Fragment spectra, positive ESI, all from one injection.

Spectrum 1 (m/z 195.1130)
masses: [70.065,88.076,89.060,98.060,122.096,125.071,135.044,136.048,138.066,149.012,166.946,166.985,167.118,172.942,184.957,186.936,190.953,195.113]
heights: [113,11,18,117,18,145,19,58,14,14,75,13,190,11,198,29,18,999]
ann: ["C4H8N+ (C6H7NO2 lost)","C4H10NO+ (C6H5NO lost)",null,"C5H8NO+ (C5H7NO lost)","C8H12N+ (C2H3NO2 lost)","C6H9N2O+ (C4H6O lost)","C8H7O2+ (C2H8N2 lost)",null,null,null,null,null,"C9H15N2O+ (CO lost)",null,null,null,null,"C10H15N2O2+ (precursor)"]
What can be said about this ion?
Ion formula C10H15N2O2+; adduct and structure open. (p = 0.91). tR 3.0 min.

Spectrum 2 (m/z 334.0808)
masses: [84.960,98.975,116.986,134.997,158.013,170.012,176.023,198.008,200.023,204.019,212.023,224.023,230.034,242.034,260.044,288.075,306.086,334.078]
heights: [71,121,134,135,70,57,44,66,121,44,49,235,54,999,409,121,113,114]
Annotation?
Reads as metal adduct ion. (p = 0.70). tR 3.0 min.

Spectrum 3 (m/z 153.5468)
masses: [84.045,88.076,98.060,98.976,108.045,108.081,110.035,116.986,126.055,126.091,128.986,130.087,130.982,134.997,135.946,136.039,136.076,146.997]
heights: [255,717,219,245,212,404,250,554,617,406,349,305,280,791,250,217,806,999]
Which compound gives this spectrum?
Formula: undetermined. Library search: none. tR 3.1 min.

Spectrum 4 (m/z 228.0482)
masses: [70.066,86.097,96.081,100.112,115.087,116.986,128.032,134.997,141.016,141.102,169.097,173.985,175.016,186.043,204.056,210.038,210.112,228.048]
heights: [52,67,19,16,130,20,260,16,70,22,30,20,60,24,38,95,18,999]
ann: ["C4H8N+ (C3H3NaO6 lost)",null,null,null,null,null,"C3H7NNaO3+ (C4H4O3 lost)",null,"C4H6NaO4+ (C3H5NO2 lost)",null,null,null,null,null,null,"C7H9NNaO5+ (H2O lost)",null,"C7H11NNaO6+ (precursor)"]
Identity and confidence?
Ion formula probably C7H11NNaO6+. (p = 0.74). tR 3.1 min.
Chance of each structure for C7H11NO6 [M+Na]+: Succinylserine, O=C(O)CCC(=O)NC(CO)C(=O)O: 6% | O-succinyl-serine, NC(COC(=O)CCC(=O)O)C(=O)O: 5% | other: 89%

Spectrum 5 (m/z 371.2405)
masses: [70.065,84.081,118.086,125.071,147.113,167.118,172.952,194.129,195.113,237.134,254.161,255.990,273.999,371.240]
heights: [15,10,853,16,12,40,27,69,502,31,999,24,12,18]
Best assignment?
Low-mass fragments fit 118.086 C5H12NO2+. Formula: undetermined. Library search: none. tR 3.2 min.

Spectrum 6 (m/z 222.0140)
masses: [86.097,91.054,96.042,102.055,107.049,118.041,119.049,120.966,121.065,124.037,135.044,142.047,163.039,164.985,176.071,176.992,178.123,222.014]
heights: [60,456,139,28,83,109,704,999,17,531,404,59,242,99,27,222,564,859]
ann: [null,null,"C3H7NNaO+ (CH3O5P lost)",null,null,null,null,null,null,"C4H7NNaO2+ (H3PO4 lost)",null,"C4H9NNaO3+ (HPO3 lost)",null,null,null,"C3H7NaO5P+ (CH3NO lost)",null,"C4H10NNaO6P+ (precursor)"]
What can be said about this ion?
Ion formula probably C4H10NNaO6P+. Class: Carboxylic acids and derivatives. (p = 0.89). tR 3.2 min.

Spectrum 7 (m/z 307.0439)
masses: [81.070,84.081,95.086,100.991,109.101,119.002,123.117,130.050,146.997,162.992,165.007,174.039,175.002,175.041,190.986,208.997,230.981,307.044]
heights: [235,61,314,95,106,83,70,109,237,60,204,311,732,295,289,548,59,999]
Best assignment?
Neutral losses: C5H8O4 to 175.002. Low-mass fragments fit 130.050 C5H8NO3+, 95.086 C7H11+, 84.081 C5H10N+, 81.070 C6H9+. Formula: undetermined. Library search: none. tR 3.2 min.

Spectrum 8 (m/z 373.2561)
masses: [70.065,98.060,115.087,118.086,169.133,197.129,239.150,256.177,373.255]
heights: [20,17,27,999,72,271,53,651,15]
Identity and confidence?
Tentative formulas, best first: C16H33N6O4+, score 0.79. If right, neutral C16H32N6O4, [M+H]+. If C16H33N6O4+: fragment formulas: 256.177 C11H22N5O2+, 239.150 C11H19N4O2+, 197.129 C10H17N2O2+, 169.133 C9H17N2O+, 118.086 C5H12NO2+. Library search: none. tR 3.5 min.

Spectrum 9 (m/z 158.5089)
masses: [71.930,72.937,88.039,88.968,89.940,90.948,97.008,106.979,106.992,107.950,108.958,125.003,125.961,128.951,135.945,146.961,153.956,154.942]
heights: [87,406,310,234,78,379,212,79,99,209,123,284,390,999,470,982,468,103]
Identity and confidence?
Reads as inorganic or metal-containing ion. (p = 0.80). tR 3.6 min.

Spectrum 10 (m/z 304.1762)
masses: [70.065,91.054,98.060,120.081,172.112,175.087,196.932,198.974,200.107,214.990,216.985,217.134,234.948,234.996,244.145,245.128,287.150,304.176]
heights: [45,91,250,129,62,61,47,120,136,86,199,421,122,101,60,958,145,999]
ann: ["C4H8N+","C7H7+","C5H8NO+","C8H10N+ (C7H12N4O2 lost)","C12H14N+ (C3H8N4O2 lost)","C10H11N2O+ (C5H11N3O lost)",null,null,"C13H14NO+ (C2H8N4O lost)",null,null,"C13H17N2O+ (C2H5N3O lost)",null,null,"C14H18N3O+ (CH4N2O lost)","C14H17N2O2+ (CH5N3 lost)","C15H19N4O2+ (NH3 lost)","C15H22N5O2+ (precursor)"]
Which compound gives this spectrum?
Tentatively N=C(N)NCCCC1NC(=O)C(Cc2ccccc2)NC1=O or a related isomer (C15H21N5O2, [M+H]+). Class: Carboxylic acids and derivatives. (p = 0.50). tR 3.7 min.
Chance of each structure for C15H21N5O2 [M+H]+: N=C(N)NCCCC1NC(=O)C(Cc2ccccc2)NC1=O: 50% | other: 50%

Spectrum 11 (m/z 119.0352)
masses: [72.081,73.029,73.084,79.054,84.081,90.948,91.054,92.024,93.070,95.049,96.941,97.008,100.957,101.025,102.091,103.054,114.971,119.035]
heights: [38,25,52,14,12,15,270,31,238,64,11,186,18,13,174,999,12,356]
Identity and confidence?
Ion formula probably C5H3N4+. Another ion of the same compound would help confirm this. tR 3.8 min.

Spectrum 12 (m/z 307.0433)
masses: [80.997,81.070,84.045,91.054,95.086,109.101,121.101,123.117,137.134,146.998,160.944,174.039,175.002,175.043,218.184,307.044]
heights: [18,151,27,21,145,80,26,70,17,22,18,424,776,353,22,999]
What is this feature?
Neutral losses: C5H8O4 to 175.002. Low-mass fragments fit 95.086 C7H11+, 81.070 C6H9+. Formula: undetermined. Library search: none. tR 3.8 min.

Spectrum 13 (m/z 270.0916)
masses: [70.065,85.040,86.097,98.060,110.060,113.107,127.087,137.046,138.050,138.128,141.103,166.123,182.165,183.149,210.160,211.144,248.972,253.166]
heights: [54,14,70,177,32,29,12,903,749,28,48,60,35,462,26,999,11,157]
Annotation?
Neutral losses: C5H8O4 to 138.050. Low-mass fragments fit 166.123 C10H16NO+, 98.060 C5H8NO+, 86.097 C5H12N+, 70.065 C4H8N+. Formula: undetermined. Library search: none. tR 3.9 min.

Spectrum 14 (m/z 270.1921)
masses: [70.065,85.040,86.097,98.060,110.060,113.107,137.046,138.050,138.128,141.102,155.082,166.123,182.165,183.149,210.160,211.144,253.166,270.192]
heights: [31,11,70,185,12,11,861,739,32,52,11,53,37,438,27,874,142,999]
ann: [null,null,"C5H12N+ (C7H12N4O2 lost)","C5H8NO+ (C7H16N4O lost)",null,null,"C5H5N4O+ (C7H19NO lost)",null,null,"C7H13N2O+ (C5H11N3O lost)",null,"C10H16NO+ (C2H8N4O lost)","C10H20N3+ (C2H4N2O2 lost)","C10H19N2O+ (C2H5N3O lost)",null,"C11H19N2O2+ (CH5N3 lost)","C12H21N4O2+ (NH3 lost)","C12H24N5O2+ (precursor)"]
What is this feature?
Tentatively cyclo(L-Leu-Arg), CC(C)CC1NC(=O)C(CCCNC(=N)N)NC1=O or a related isomer (C12H23N5O2, [M+H]+). Class: Carboxylic acids and derivatives. (p = 0.62). tR 3.9 min.
Chance of each structure for C12H23N5O2 [M+H]+: cyclo(L-Leu-Arg), CC(C)CC1NC(=O)C(CCCNC(=N)N)NC1=O: 62% | CCC(C)C1NC(=O)C(CCCNC(=N)N)NC1=O (in silico): 5% | other: 33%

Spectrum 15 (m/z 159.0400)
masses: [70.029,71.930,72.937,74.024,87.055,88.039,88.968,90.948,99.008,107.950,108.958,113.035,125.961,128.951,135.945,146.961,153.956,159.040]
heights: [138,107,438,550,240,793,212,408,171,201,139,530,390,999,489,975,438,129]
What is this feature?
Ion formula C5H7N2O4+; adduct and structure open. Some main peaks are unassigned, so the spectrum may be mixed. tR 4.0 min.

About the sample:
Organism: Ampelomyces
Instrument: Q Exactive
Time: 24 h
Extract: methanol-water (1:1)
Material: fungal Mycelia
Method: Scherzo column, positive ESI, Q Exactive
Data set: Tomato Endophyte Positive Mode
Accession: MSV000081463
